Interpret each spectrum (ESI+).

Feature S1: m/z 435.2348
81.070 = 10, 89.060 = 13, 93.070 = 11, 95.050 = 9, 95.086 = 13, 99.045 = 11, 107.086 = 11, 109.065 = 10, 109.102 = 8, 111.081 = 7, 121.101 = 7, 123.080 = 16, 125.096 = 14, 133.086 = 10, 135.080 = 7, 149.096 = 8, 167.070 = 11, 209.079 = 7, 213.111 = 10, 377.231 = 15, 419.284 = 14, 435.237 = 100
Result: Best ion formula, uncertain: C24H35O7+. A better scan would help confirm this. Estimated probability 0.73. Eluted at 3.5 min.
Peaks: 435.237 = C24H35O7+ precursor; 377.231 = C22H33O5+; 213.111 = C11H17O4+; 167.070 = C9H11O3+; 149.096 = C10H13O+; 135.080 = C9H11O+; 125.096 = C8H13O+; 123.080 = C8H11O+; 121.101 = C9H13+; 111.081 = C7H11O+; 109.102 = C8H13+; 109.065 = C7H9O+; 107.086 = C8H11+; 99.045 = C5H7O2+; 95.086 = C7H11+; 95.050 = C6H7O+; 93.070 = C7H9+; 81.070 = C6H9+

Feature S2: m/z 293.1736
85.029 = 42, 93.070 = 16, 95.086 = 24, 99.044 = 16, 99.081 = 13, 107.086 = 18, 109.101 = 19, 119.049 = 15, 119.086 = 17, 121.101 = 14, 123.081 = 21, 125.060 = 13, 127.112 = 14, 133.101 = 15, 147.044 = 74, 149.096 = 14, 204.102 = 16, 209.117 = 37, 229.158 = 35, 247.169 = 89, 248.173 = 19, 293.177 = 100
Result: Mass differences fit CH2O2 to 247.169, CH2O2 + H2O to 229.158. Candidate ion formulas, none certain: C17H25O4+ (91% of fragment height). If right, neutral C17H24O4, [M+H]+. Under C17H25O4+: assigned ions: 247.169 C16H23O2+, 229.158 C16H21O+, 209.117 C12H17O3+, 149.096 C10H13O+, 147.044 C9H7O2+, 133.101 C10H13+, 127.112 C8H15O+, 125.060 C7H9O2+, 123.081 C8H11O+, 121.101 C9H13+, 119.086 C9H11+, 119.049 C8H7O+, 109.101 C8H13+, 107.086 C8H11+, 99.081 C6H11O+, 99.044 C5H7O2+, 95.086 C7H11+, 93.070 C7H9+, 85.029 C4H5O2+. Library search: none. Eluted at 3.5 min.

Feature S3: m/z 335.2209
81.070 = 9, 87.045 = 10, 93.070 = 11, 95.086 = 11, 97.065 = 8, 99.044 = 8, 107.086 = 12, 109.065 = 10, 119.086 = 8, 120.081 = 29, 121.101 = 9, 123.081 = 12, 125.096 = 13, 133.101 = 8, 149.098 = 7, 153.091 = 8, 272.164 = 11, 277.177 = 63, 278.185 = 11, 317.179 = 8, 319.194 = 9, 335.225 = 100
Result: By mass alone: 133.101 C10H13+, 125.096 C8H13O+, 123.081 C8H11O+, 121.101 C9H13+, 120.081 C8H10N+, 119.086 C9H11+, 109.065 C7H9O+, 107.086 C8H11+, 99.044 C5H7O2+, 97.065 C6H9O+, 95.086 C7H11+, 93.070 C7H9+, 87.045 C4H7O2+, 81.070 C6H9+. Commonly read as 120.081 (phenylalanine immonium), though other structures fit. Formula: undetermined. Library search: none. Eluted at 3.5 min.

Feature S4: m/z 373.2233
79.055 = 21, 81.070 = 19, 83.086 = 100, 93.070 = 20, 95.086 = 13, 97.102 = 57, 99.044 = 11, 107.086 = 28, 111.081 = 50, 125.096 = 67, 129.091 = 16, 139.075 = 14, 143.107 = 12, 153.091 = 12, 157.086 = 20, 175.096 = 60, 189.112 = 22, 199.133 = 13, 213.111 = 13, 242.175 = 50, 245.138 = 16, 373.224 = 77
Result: Best ion formula, uncertain: C19H33O7+. A better scan would help confirm this. Estimated probability 0.68. Eluted at 3.5 min.
Peaks: 373.224 = C19H33O7+ precursor; 245.138 = C12H21O5+; 199.133 = C11H19O3+; 189.112 = C9H17O4+; 175.096 = C8H15O4+; 157.086 = C8H13O3+; 153.091 = C9H13O2+; 143.107 = C8H15O2+; 139.075 = C8H11O2+; 129.091 = C7H13O2+; 125.096 = C8H13O+; 111.081 = C7H11O+; 107.086 = C8H11+; 99.044 = C5H7O2+; 97.102 = C7H13+; 95.086 = C7H11+; 93.070 = C7H9+; 83.086 = C6H11+; 81.070 = C6H9+; 79.055 = C6H7+

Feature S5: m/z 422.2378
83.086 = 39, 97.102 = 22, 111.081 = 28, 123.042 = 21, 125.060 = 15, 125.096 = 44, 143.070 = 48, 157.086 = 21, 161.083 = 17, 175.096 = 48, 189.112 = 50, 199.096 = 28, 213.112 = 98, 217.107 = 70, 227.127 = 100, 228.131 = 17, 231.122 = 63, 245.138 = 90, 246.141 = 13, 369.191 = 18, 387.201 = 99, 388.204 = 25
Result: Best ion formula, uncertain: C19H36NO9+. Eluted at 3.5 min.
Peaks: 387.201 = C19H31O8+; 369.191 = C19H29O7+; 245.138 = C12H21O5+; 231.122 = C11H19O5+; 227.127 = C12H19O4+; 217.107 = C10H17O5+; 213.112 = C11H17O4+; 199.096 = C10H15O4+; 189.112 = C9H17O4+; 175.096 = C8H15O4+; 157.086 = C8H13O3+; 143.070 = C7H11O3+; 125.096 = C8H13O+; 125.060 = C7H9O2+; 111.081 = C7H11O+; 97.102 = C7H13+; 83.086 = C6H11+

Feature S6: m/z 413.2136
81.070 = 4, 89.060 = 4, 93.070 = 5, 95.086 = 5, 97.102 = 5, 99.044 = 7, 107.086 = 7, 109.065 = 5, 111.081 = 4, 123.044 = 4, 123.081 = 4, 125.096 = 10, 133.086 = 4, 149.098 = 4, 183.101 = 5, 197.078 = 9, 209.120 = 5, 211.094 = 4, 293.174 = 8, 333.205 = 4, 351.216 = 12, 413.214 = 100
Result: By mass alone: 133.086 C6H13O3+, 125.096 C8H13O+, 123.081 C8H11O+, 123.044 C7H7O2+, 111.081 C7H11O+, 109.065 C7H9O+, 107.086 C8H11+, 99.044 C5H7O2+, 97.102 C7H13+, 95.086 C7H11+, 93.070 C7H9+, 89.060 C4H9O2+, 81.070 C6H9+. Commonly read as 133.086 (polyethylene glycol unit), 89.060 (polyethylene glycol unit), though other structures fit. Formula: undetermined. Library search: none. Eluted at 3.6 min.

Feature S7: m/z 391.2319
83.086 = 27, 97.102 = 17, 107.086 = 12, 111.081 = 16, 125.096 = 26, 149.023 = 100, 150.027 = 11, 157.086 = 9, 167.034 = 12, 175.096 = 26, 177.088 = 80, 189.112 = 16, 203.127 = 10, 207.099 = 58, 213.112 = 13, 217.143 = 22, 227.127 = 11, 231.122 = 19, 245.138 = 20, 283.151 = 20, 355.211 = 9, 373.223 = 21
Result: Likely Hexa(methoxymethyl)melamine, COCN(COC)c1nc(N(COC)COC)nc(N(COC)COC)n1 (C15H30N6O6, [M+H]+). A better scan would help confirm this. Estimated probability 0.83. Eluted at 3.6 min.
Ranked candidates for C15H30N6O6 [M+H]+: Hexa(methoxymethyl)melamine, COCN(COC)c1nc(N(COC)COC)nc(N(COC)COC)n1, p=0.83; something else, p=0.17
Peaks: 231.122 = C11H19O5+; 217.143 = C11H21O4+; 213.112 = C11H17O4+; 207.099 = C8H11N6O+; 203.127 = C10H19O4+; 189.112 = C9H17O4+; 177.088 = C7H9N6+; 175.096 = C8H15O4+; 167.034 = C8H7O4+; 157.086 = C8H13O3+; 149.023 = C8H5O3+; 125.096 = C8H13O+; 111.081 = C7H11O+; 107.086 = C8H11+; 97.102 = C7H13+; 83.086 = C6H11+

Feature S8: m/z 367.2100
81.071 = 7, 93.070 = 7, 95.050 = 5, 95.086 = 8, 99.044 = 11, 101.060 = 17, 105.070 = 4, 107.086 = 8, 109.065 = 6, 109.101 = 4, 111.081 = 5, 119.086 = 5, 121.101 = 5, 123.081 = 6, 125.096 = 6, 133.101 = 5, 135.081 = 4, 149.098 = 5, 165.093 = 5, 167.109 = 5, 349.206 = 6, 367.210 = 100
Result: Best ion formula, uncertain: C20H31O6+. Estimated probability 0.67. Eluted at 3.6 min.
Peaks: 367.210 = C20H31O6+ precursor; 135.081 = C9H11O+; 133.101 = C10H13+; 125.096 = C8H13O+; 123.081 = C8H11O+; 121.101 = C9H13+; 119.086 = C9H11+; 111.081 = C7H11O+; 109.101 = C8H13+; 109.065 = C7H9O+; 107.086 = C8H11+; 105.070 = C8H9+; 101.060 = C5H9O2+; 99.044 = C5H7O2+; 95.086 = C7H11+; 95.050 = C6H7O+; 93.070 = C7H9+

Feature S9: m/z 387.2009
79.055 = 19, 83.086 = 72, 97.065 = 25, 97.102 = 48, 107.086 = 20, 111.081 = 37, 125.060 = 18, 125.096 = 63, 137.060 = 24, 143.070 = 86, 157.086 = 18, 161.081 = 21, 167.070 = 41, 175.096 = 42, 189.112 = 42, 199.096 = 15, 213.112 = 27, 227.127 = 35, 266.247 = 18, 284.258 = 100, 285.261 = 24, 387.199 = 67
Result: Best ion formula, uncertain: C19H31O8+. A better scan would help confirm this. Estimated probability 0.79. Eluted at 3.6 min.
Peaks: 387.199 = C19H31O8+ precursor; 227.127 = C12H19O4+; 213.112 = C11H17O4+; 199.096 = C10H15O4+; 189.112 = C9H17O4+; 175.096 = C8H15O4+; 167.070 = C9H11O3+; 161.081 = C7H13O4+; 157.086 = C8H13O3+; 143.070 = C7H11O3+; 137.060 = C8H9O2+; 125.096 = C8H13O+; 125.060 = C7H9O2+; 111.081 = C7H11O+; 107.086 = C8H11+; 97.102 = C7H13+; 97.065 = C6H9O+; 83.086 = C6H11+; 79.055 = C6H7+

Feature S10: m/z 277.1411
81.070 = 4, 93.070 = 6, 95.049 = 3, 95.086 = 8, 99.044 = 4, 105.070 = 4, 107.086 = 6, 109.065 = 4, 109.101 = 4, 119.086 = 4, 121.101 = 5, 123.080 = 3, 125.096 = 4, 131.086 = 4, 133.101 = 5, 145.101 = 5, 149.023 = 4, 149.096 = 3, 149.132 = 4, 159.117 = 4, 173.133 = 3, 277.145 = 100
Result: By mass alone: 149.132 C11H17+, 133.101 C10H13+, 125.096 C8H13O+, 123.080 C8H11O+, 121.101 C9H13+, 119.086 C9H11+, 109.101 C8H13+, 109.065 C7H9O+, 107.086 C8H11+, 105.070 C8H9+, 99.044 C5H7O2+, 95.086 C7H11+, 95.049 C6H7O+, 93.070 C7H9+, 81.070 C6H9+. Formula: undetermined. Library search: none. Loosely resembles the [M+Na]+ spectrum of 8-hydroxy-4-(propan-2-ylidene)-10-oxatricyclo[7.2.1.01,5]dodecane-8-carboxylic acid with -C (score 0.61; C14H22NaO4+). Eluted at 3.6 min.

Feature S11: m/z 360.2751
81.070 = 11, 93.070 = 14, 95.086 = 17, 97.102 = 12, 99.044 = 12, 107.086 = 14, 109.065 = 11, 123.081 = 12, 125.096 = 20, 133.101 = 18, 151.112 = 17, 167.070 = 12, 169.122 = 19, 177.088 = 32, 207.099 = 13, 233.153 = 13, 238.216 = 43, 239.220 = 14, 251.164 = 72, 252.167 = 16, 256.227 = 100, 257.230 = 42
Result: By mass alone: 133.101 C10H13+, 125.096 C8H13O+, 123.081 C8H11O+, 109.065 C7H9O+, 107.086 C8H11+, 99.044 C5H7O2+, 97.102 C7H13+, 95.086 C7H11+, 93.070 C7H9+, 81.070 C6H9+. Candidate ion formulas, none certain: C19H38NO5+ (62% of fragment height). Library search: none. Eluted at 3.6 min.

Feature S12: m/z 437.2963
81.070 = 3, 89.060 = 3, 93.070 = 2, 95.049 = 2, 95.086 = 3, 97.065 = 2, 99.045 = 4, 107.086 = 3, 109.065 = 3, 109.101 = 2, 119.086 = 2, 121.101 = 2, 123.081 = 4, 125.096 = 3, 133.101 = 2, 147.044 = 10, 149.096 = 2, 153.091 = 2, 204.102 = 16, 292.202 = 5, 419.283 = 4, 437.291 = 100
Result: By mass alone: 133.101 C10H13+, 125.096 C8H13O+, 123.081 C8H11O+, 121.101 C9H13+, 119.086 C9H11+, 109.101 C8H13+, 109.065 C7H9O+, 107.086 C8H11+, 99.045 C5H7O2+, 97.065 C6H9O+, 95.086 C7H11+, 95.049 C6H7O+, 93.070 C7H9+, 89.060 C4H9O2+, 81.070 C6H9+. Commonly read as 89.060 (polyethylene glycol unit), though other structures fit. Formula: undetermined. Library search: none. Eluted at 3.6 min.

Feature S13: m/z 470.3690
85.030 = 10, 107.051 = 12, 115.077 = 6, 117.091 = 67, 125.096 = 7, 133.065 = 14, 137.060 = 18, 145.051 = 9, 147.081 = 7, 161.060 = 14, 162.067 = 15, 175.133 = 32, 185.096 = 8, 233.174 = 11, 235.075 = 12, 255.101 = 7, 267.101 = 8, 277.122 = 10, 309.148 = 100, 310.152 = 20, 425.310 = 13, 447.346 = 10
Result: C23H52NO8+; most likely C23H48O8 as [M+NH4]+. No structure assigned. A better scan would help confirm this. Estimated probability 0.73. Eluted at 3.6 min.
Ranked candidates for C23H48O8 [M+NH4]+: CCOCC(C)OCC(C)OCC(C)OCC(C)OCC(C)OCC(C)OCC(C)O, p=0.27; CCOC(C)COC(C)COC(C)COC(C)COC(C)COC(C)COC(C)CO, p=0.07; something else, p=0.66
Peaks: 425.310 = C21H45O8+; 233.174 = C12H25O4+; 185.096 = C13H13O+; 175.133 = C9H19O3+; 162.067 = C10H10O2+•; 161.060 = C10H9O2+; 147.081 = C10H11O+; 137.060 = C8H9O2+; 133.065 = C9H9O+; 125.096 = C8H13O+; 117.091 = C6H13O2+

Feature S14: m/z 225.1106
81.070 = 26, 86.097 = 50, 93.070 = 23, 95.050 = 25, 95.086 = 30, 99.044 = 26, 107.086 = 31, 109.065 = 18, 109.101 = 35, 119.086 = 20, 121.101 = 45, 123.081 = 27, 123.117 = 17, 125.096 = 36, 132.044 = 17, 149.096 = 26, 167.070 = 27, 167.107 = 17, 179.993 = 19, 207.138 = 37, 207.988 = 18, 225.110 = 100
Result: By mass alone: 125.096 C8H13O+, 123.117 C9H15+, 123.081 C8H11O+, 121.101 C9H13+, 119.086 C9H11+, 109.101 C8H13+, 109.065 C7H9O+, 107.086 C8H11+, 99.044 C5H7O2+, 95.086 C7H11+, 95.050 C6H7O+, 93.070 C7H9+, 86.097 C5H12N+, 81.070 C6H9+. Commonly read as 86.097 (leucine or isoleucine immonium), though other structures fit. Formula: undetermined. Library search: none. Eluted at 3.6 min.

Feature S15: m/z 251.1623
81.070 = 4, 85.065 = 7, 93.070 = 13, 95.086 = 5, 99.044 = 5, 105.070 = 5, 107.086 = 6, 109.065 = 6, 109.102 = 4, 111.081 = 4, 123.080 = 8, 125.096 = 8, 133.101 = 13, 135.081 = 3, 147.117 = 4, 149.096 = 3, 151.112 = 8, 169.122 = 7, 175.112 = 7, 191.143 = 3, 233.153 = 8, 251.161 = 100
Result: Mass differences fit H2O to 233.153. By mass alone: 147.117 C11H15+, 135.081 C9H11O+, 133.101 C10H13+, 125.096 C8H13O+, 123.080 C8H11O+, 111.081 C7H11O+, 109.102 C8H13+, 99.044 C5H7O2+, 95.086 C7H11+, 85.065 C5H9O+, 81.070 C6H9+. Candidate ion formulas, none certain: C13H24NaO3+ (94% of fragment height). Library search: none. Eluted at 3.6 min.

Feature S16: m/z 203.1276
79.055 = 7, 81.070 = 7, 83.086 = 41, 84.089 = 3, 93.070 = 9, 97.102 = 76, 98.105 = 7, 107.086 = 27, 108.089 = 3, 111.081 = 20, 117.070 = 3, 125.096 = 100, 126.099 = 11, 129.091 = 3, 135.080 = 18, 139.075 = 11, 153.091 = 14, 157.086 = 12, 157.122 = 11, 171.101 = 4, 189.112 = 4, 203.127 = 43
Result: Tentatively COC(=O)CCCCCCCC(=O)O (C10H18O4, [M+H]+). Estimated probability 0.64. Eluted at 3.6 min.
Ranked candidates for C10H18O4 [M+H]+: COC(=O)CCCCCCCC(=O)O, p=0.64; Sebacic acid, O=C(O)CCCCCCCCC(=O)O, p=0.09; something else, p=0.27
Peaks: 203.127 = C10H19O4+ precursor; 171.101 = C9H15O3+; 157.122 = C9H17O2+; 157.086 = C8H13O3+; 153.091 = C9H13O2+; 139.075 = C8H11O2+; 135.080 = C9H11O+; 125.096 = C8H13O+; 111.081 = C7H11O+; 107.086 = C8H11+; 97.102 = C7H13+; 93.070 = C7H9+; 83.086 = C6H11+; 81.070 = C6H9+; 79.055 = C6H7+

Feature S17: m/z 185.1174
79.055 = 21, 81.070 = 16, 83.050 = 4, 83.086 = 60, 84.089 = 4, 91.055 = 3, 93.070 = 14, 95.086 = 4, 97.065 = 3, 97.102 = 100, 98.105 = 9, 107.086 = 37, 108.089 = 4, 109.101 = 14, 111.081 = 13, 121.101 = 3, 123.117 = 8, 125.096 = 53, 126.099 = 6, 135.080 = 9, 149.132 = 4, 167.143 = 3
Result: Tentatively COC(=O)CCCCCCCC(=O)O (C10H18O4, [M+H-H2O]+). Estimated probability 0.59. Eluted at 3.6 min.
Ranked candidates for C10H18O4 [M+H-H2O]+: COC(=O)CCCCCCCC(=O)O, p=0.59; Sebacic acid, O=C(O)CCCCCCCCC(=O)O, p=0.06; something else, p=0.35
Peaks: 135.080 = C9H11O+; 125.096 = C8H13O+; 123.117 = C9H15+; 111.081 = C7H11O+; 109.101 = C8H13+; 107.086 = C8H11+; 97.102 = C7H13+; 93.070 = C7H9+; 83.086 = C6H11+; 81.070 = C6H9+; 79.055 = C6H7+

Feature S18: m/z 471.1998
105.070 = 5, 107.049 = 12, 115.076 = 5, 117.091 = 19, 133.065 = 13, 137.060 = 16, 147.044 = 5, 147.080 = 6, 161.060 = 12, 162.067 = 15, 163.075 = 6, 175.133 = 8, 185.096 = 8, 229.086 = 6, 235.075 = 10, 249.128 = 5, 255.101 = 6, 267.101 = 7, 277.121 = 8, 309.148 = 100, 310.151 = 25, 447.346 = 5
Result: Best ion formula, uncertain: C26H31O8+. Estimated probability 0.75. Eluted at 3.6 min.
Peaks: 309.148 = C20H21O3+; 277.121 = C19H17O2+; 267.101 = C17H15O3+; 255.101 = C16H15O3+; 249.128 = C18H17O+; 235.075 = C16H11O2+; 229.086 = C14H13O3+; 185.096 = C13H13O+; 175.133 = C9H19O3+; 163.075 = C10H11O2+; 162.067 = C10H10O2+•; 161.060 = C10H9O2+; 147.080 = C10H11O+; 147.044 = C9H7O2+; 137.060 = C8H9O2+; 133.065 = C9H9O+; 117.091 = C6H13O2+; 115.076 = C6H11O2+; 107.049 = C7H7O+; 105.070 = C8H9+

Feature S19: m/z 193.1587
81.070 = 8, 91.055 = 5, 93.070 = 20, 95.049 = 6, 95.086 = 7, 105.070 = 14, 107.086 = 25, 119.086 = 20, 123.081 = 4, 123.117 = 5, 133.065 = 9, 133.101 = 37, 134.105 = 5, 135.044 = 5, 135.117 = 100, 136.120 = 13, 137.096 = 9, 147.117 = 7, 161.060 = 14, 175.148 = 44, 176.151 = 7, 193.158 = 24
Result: C13H21O+; most likely C13H20O as [M+H]+. No structure assigned. Estimated probability 0.80. Eluted at 3.6 min.
Ranked candidates for C13H20O [M+H]+: Ionone, CC(=O)C=CC1C(C)=CCCC1(C)C, p=0.10; 1-(3-methyl-6-prop-1-en-2-ylcyclohex-2-en-1-yl)propan-2-one, C=C(C)C1CCC(C)=CC1CC(C)=O, p=0.05; pseudoionone, CC(=O)C=CC=C(C)CCC=C(C)C, p=0.04; something else, p=0.81
Peaks: 193.158 = C13H21O+ precursor; 175.148 = C13H19+; 147.117 = C11H15+; 137.096 = C9H13O+; 135.117 = C10H15+; 133.101 = C10H13+; 123.117 = C9H15+; 119.086 = C9H11+; 107.086 = C8H11+; 105.070 = C8H9+; 95.086 = C7H11+; 95.049 = C6H7O+; 93.070 = C7H9+; 91.055 = C7H7+; 81.070 = C6H9+

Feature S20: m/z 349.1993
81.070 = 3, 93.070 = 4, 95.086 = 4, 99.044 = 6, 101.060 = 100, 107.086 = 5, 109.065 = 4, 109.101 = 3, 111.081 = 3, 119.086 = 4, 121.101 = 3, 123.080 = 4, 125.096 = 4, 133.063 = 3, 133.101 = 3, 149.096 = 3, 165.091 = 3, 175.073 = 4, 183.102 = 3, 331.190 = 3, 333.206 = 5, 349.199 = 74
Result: Candidate ion formulas, none certain: C20H29O5+ (92% of fragment height). Under C20H29O5+: main product ions: 125.096 C8H13O+, 107.086 C8H11+, 101.060 C5H9O2+, 99.044 C5H7O2+, 95.086 C7H11+, 93.070 C7H9+. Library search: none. Eluted at 3.6 min.

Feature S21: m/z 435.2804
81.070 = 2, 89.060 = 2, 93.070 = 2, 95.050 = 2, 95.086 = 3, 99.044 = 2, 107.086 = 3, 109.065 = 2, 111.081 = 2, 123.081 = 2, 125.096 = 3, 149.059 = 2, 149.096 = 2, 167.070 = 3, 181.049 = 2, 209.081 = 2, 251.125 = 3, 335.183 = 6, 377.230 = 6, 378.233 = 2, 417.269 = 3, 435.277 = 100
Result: By mass alone: 123.081 C8H11O+, 111.081 C7H11O+, 109.065 C7H9O+, 107.086 C8H11+, 99.044 C5H7O2+, 95.086 C7H11+, 95.050 C6H7O+, 93.070 C7H9+, 89.060 C4H9O2+, 81.070 C6H9+. Commonly read as 89.060 (polyethylene glycol unit), though other structures fit. Formula: undetermined. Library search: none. Eluted at 3.6 min.

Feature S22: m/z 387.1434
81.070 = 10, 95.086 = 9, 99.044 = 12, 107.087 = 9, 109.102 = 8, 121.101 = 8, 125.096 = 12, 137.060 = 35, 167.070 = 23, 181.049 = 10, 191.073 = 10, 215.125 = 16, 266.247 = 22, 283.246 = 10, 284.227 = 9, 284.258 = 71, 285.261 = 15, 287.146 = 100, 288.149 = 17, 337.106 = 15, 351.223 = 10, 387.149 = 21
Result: Composition C21H23O7+; not identified further. A better scan would help confirm this. Some main peaks are unassigned, so the spectrum may be mixed. Eluted at 3.7 min.

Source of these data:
Listed for the study as a whole: Homo sapiens, environmental samples
Mass spectrometer: Orbitrap (Q-Exactive)
Study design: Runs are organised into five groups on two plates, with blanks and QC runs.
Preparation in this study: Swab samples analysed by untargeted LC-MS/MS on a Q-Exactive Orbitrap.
Material: swab
Accession: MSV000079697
